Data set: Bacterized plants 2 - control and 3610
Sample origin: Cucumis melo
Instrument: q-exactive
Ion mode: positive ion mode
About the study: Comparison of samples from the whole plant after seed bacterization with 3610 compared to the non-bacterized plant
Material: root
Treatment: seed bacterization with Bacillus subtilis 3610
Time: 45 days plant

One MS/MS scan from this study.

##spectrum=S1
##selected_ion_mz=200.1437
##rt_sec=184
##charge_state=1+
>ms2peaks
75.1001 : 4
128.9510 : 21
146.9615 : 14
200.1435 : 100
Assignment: Composition C14H18N+; not identified further. A better scan would help confirm this.
